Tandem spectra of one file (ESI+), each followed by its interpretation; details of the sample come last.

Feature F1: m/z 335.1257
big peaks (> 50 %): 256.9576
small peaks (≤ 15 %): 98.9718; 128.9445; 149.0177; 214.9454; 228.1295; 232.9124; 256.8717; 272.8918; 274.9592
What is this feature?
The ion is C19H20NaO4+. Another ion of the same compound would help confirm this. Observed at 0.1 min.

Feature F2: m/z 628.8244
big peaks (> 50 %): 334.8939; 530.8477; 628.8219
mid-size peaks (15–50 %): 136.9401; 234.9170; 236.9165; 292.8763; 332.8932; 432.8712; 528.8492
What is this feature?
Reads as inorganic or metal-containing ion. Observed at 0.4 min.

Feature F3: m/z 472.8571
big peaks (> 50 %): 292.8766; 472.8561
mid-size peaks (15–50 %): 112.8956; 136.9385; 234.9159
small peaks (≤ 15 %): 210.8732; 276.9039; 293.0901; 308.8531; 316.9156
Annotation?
Reads as inorganic or metal-containing ion. Observed at 0.5 min.

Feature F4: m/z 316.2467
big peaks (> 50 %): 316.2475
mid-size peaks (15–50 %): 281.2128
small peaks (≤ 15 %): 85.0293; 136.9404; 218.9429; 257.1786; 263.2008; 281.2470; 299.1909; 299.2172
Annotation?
Low-mass fragments fit 85.0293 C4H5O2+. Observed at 0.5 min.

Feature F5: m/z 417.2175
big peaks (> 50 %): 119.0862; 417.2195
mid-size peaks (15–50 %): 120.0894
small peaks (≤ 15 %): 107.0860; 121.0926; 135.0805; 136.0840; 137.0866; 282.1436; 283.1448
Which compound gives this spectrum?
Candidate ion formulas, none certain: C26H29N2O3+ (74% of fragment height); C18H33N4O5S+ (77% of fragment height). Top candidate: [M+H]+ of C26H28N2O3. Assuming C26H29N2O3+: fragment formulas: 283.1448 C17H19N2O2+, 135.0805 C9H11O+, 119.0862 C9H11+. Observed at 0.7 min.

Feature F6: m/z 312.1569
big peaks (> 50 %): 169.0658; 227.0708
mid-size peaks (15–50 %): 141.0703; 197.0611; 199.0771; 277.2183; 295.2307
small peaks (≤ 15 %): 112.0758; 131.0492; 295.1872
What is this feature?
Low-mass fragments fit 141.0703 C11H9+, 112.0758 C6H10NO+. Observed at 0.7 min.

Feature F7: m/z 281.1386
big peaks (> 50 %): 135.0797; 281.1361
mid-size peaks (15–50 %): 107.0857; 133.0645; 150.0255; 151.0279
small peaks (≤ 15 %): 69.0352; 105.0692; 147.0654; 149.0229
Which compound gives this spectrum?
Neutral losses: C6H10O4 to 135.0797. Low-mass fragments fit 107.0857 C8H11+, 105.0692 C8H9+. Observed at 0.8 min.

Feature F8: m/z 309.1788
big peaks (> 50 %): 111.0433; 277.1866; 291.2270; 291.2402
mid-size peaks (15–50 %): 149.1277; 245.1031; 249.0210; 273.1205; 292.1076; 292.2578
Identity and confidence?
Low-mass fragments fit 149.1277 C6H17N2O2+. Observed at 0.8 min.

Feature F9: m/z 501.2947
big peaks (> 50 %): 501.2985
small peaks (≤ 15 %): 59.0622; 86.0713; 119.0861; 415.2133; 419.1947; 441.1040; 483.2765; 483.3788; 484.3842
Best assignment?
Low-mass fragments fit 119.0861 C9H11+, 86.0713 C3H8N3+. Observed at 1.0 min.

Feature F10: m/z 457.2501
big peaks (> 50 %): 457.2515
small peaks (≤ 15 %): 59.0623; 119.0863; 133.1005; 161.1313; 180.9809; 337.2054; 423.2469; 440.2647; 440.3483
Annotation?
Low-mass fragments fit 133.1005 C10H13+, 119.0863 C9H11+. Observed at 1.0 min.

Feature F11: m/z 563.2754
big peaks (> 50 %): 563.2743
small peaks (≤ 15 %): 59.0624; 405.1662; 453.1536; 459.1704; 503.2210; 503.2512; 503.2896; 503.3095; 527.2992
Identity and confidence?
Neutral losses: HCl to 527.2992, C2H4O2 to 503.2512. Observed at 1.1 min.

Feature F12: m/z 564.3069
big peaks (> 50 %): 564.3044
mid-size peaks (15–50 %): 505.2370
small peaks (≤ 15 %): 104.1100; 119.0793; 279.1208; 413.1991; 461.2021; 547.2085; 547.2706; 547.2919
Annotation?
Tentative composition C28H48NNaO7P+. Another ion of the same compound would help confirm this. Observed at 1.1 min.

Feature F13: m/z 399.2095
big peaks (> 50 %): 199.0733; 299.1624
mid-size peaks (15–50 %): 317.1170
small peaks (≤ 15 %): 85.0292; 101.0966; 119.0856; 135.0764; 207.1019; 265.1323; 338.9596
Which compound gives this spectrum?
Low-mass fragments fit 119.0856 C9H11+, 101.0966 C6H13O+, 85.0292 C4H5O2+. Observed at 1.2 min.

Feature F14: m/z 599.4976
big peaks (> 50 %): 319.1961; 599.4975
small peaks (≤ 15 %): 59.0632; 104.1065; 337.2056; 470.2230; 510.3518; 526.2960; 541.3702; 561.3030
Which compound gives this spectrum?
Tentative composition C34H67N2O6+. Another ion of the same compound would help confirm this. Observed at 1.8 min.

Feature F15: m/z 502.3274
big peaks (> 50 %): 502.3263 [precursor]
mid-size peaks (15–50 %): 443.2531 [C21H41NaO6P+ (loss of C3H9N)]
small peaks (≤ 15 %): 104.1065 [C5H14NO+]; 339.2891; 401.1939; 441.2384; 459.2514
What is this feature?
Probably LPC O-16:1, C24H50NO6P, as [M+Na]+. Observed at 1.9 min.

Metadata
Study design: Plasma from bariatric weight loss clinic patients with different glycemic status (normoglycemic, pre-diabetic, diabetic) and with or without neuropathy was profiled by untargeted metabolomics. The design allows comparing glycemic groups and neuropathy status.
This injection: method: reversed-phase LC-MS positive mode QTOF; run type: pooled QC
Data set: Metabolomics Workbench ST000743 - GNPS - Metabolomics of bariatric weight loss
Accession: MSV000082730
